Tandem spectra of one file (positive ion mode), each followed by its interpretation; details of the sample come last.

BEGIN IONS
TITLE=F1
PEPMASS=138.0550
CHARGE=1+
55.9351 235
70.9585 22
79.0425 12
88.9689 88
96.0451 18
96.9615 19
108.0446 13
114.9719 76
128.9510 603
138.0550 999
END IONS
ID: Ion formula probably C7H8NO2+. The call may need more than this one scan. RT = 7.2 min

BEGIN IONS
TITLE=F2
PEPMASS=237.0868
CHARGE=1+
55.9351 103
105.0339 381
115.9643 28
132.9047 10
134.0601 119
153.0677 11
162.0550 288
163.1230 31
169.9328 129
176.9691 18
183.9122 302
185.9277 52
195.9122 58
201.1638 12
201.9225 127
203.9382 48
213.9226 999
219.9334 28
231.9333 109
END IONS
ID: Composition C11H13N2O4+; not identified further. Much of the strong signal is not assigned to this ion. RT = 7.3 min

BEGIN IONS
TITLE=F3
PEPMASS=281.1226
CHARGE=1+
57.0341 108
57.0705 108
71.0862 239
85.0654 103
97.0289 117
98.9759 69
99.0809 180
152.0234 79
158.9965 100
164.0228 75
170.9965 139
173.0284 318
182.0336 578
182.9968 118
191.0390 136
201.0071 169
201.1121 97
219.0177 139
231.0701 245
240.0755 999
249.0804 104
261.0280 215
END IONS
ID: Small ions: 99.0809 C6H11O+, 97.0289 C5H5O2+, 85.0654 C5H9O+, 71.0862 C5H11+, 57.0705 C4H9+, 57.0341 C3H5O+. RT = 7.6 min

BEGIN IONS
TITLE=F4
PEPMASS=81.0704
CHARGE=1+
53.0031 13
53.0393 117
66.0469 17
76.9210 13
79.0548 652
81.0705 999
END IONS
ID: Precursor loses C2H4 to 53.0393. Small ions: 79.0548 C6H7+, 53.0393 C4H5+. RT = 7.8 min

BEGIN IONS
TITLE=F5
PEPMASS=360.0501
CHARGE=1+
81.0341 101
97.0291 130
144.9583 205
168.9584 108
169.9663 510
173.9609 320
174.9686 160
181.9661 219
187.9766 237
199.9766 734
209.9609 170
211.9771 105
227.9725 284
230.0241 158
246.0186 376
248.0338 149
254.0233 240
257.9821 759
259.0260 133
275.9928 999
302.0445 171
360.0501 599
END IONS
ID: Likely inorganic or metal-containing ion. RT = 7.2 min

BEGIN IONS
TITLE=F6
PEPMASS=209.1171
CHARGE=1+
67.0549 185 C5H7+
71.0499 276 C4H7O+
72.0451 474
81.0704 209 C6H9+
84.9603 274
95.0495 204 C6H7O+
99.0444 213 C5H7O2+
109.0651 160 C7H9O+
120.0476 220
127.0755 157 C7H11O2+ (loss of C5H6O)
131.0857 344 C10H11+ (loss of C2H6O3)
138.0580 189
144.9583 269
145.1012 362 C11H13+ (loss of CH2O2 + H2O)
149.0964 280 C10H13O+ (loss of C2H4O2)
163.1119 282 C11H15O+ (loss of CH2O2)
167.9740 216
173.0742 487
191.0849 291
191.1068 315 C12H15O2+ (loss of H2O)
192.0687 999
209.1171 925 C12H17O3+ precursor
END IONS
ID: Composition C12H17O3+; not identified further. RT = 7.2 min

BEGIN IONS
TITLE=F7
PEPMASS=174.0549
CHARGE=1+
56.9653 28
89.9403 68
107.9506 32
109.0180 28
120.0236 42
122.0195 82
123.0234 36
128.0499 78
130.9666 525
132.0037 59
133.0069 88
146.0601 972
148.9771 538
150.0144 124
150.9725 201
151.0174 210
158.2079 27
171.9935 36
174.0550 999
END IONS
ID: Composition C10H8NO2+; not identified further. RT = 7.4 min

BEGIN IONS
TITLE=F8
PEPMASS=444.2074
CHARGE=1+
57.0706 156 C4H9+
69.0341 59 C4H5O+
81.0340 26
85.0290 231 C4H5O2+
85.0653 214 C5H9O+
97.0289 126 C5H5O2+
99.0445 35
103.0757 56 C5H11O2+
109.0288 71 C6H5O2+
127.0392 321 C6H7O3+
145.0495 191 C6H9O4+
163.0601 20
180.0865 36
211.0966 25
229.1071 397 C11H17O5+
247.1175 999 C11H19O6+
265.1287 12
END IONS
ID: Tentatively CCC(C)C(=O)OC1C(O)C(CO)OC(OC2OC(CO)C(O)C(O)C2O)C1O or a related isomer (C17H30O12, [M+NH4]+). RT = 7.2 min

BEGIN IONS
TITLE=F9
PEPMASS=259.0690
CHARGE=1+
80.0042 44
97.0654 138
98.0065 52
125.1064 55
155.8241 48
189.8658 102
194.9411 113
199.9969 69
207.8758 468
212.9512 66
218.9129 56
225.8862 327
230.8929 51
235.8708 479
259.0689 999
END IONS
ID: Composition C11H12N2NaO4+; not identified further. Another ion of the same compound would help confirm this. Much of the strong signal is not assigned to this ion. RT = 7.4 min

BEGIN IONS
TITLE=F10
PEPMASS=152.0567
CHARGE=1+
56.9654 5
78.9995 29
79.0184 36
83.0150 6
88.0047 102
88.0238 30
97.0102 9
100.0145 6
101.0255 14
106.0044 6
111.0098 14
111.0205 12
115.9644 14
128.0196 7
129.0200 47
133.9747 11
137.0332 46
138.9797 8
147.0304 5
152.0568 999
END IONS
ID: Ion formula probably C5H6N5O+. The call may need more than this one scan. RT = 7.2 min

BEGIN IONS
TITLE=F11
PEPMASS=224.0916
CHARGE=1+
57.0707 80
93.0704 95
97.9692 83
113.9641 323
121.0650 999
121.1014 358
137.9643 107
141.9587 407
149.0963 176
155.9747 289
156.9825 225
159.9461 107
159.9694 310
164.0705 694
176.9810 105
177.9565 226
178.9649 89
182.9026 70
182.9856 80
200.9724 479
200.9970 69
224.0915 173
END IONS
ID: Composition C11H14NO4+; not identified further. Much of the strong signal is not assigned to this ion. RT = 7.3 min

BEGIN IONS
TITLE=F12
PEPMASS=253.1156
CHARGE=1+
71.0862 116 C5H11+
72.0895 9
98.0217 47 C2H5NNaO2+
99.0808 71 C6H11O+
143.0189 19
155.0190 25
167.0189 18
173.0294 13
183.0502 8
185.0296 36
186.0311 9
189.0182 20
196.0947 31 C8H15NNaO3+ (loss of C2H3NO)
203.0398 9
207.0287 8
212.0366 9
227.0402 17
230.0472 11
232.0869 12
245.0506 109
246.0524 31
253.1157 999 C10H18N2NaO4+ precursor
END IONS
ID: Ion formula probably C10H18N2NaO4+. RT = 7.8 min

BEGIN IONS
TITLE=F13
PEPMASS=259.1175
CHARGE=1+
69.0341 24
69.0705 35
85.0289 27
96.0996 24
97.0292 25
97.0653 999 C6H9O+
115.0755 54 C6H11O2+
166.9462 27
189.8655 47
194.9404 86
207.8758 340
212.9509 36
217.9565 75
219.2339 37
225.8864 167
230.8914 53
235.8710 357
235.9663 28
248.9032 34
259.1182 48 C12H19O6+ precursor
END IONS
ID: Ion C12H19O6+, likely [M+H]+ of C12H18O6; structure open. RT = 7.7 min

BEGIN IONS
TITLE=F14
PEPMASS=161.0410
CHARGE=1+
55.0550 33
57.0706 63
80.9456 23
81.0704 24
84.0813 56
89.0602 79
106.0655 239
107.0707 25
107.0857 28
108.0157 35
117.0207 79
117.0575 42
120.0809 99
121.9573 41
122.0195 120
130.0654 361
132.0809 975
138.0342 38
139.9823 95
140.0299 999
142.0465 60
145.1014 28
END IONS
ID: Small ions: 89.0602 C4H9O2+. RT = 7.7 min

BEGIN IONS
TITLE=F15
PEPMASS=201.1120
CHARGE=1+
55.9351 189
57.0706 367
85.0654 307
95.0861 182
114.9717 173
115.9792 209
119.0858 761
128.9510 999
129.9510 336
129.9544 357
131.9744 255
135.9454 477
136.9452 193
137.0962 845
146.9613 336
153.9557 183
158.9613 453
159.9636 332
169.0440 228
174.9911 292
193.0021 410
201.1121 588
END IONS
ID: Ion C10H17O4+, likely [M+H]+ of C10H16O4; structure open. Much of the strong signal is not assigned to this ion. RT = 7.6 min

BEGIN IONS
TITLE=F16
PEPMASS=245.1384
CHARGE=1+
55.0550 202 C4H7+
57.0706 826 C4H9+
71.0498 695 C4H7O+
83.0497 999 C5H7O+
85.0290 196 C4H5O2+
85.0654 855 C5H9O+
97.0288 324 C5H5O2+
99.0446 188 C5H7O2+
101.0601 220 C5H9O2+
127.0393 208 C6H7O3+
145.1011 327 C11H13+
155.0190 291
167.0188 250
173.0301 194
185.0293 384
197.0295 204
203.0401 188
209.1171 613 C12H17O3+ (loss of 2 H2O)
221.9307 246
225.0790 260
227.0398 221
245.1365 208 C12H21O5+ precursor
END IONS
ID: Ion formula probably C12H21O5+. RT = 7.2 min

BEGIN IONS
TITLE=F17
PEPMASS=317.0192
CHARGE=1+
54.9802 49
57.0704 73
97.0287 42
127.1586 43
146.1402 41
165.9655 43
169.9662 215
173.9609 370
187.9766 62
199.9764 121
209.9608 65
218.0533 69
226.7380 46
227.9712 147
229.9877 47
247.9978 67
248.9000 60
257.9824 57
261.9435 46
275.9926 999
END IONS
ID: Likely inorganic or metal-containing ion. RT = 7.2 min

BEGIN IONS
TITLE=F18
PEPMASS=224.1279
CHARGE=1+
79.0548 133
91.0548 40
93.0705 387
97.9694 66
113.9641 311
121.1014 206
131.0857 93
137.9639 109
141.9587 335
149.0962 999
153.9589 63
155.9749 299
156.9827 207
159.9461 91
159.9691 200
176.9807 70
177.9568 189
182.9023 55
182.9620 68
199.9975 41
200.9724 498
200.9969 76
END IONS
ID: Composition C12H18NO3+; not identified further. Much of the strong signal is not assigned to this ion. RT = 7.7 min

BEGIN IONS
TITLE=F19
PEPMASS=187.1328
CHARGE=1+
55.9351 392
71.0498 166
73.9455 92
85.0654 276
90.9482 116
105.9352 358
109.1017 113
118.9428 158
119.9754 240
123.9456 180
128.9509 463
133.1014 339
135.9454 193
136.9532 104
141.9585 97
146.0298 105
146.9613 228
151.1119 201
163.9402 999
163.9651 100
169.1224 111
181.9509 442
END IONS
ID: Likely inorganic or metal-containing ion. RT = 7.8 min

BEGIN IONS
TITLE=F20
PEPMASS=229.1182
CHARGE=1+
67.0550 32
69.0705 27
71.0861 34
83.0861 58 C6H11+
97.0653 999 C6H9O+
99.0808 52 C6H11O+
105.9351 49
126.0917 44 C7H12NO+
128.9511 62
133.1011 44
135.9452 27
154.0862 302 C8H12NO2+ (loss of C2H5NO2)
163.9403 195
164.9420 112
169.1222 44
174.9687 39
176.9691 35
181.9511 99
182.9526 66
186.9562 47
187.9583 83
211.1335 48
END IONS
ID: Ion formula probably C10H17N2O4+. RT = 7.8 min

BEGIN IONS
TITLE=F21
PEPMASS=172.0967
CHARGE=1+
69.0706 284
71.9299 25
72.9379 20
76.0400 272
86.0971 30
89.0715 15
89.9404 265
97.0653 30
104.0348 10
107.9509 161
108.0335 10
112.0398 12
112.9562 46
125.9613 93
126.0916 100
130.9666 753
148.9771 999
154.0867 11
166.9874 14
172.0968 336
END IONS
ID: Ion formula probably C8H14NO3+. May be an in-source fragment. Much of the strong signal is not assigned to this ion. RT = 7.8 min

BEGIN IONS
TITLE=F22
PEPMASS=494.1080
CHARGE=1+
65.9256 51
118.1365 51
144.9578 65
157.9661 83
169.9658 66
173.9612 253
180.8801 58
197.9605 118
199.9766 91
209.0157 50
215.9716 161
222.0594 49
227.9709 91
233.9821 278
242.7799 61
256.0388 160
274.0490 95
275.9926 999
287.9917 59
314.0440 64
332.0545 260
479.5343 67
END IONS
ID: Likely iron adduct ion: FeC18H30O12+. RT = 7.6 min

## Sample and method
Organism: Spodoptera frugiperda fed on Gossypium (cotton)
MS platform: Q Exactive
Preparation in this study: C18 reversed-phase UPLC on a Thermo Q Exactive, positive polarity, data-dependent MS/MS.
Material: larval faeces
Method: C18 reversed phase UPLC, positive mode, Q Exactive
Dataset: Massive Cotton pos gutcontent faeces
MassIVE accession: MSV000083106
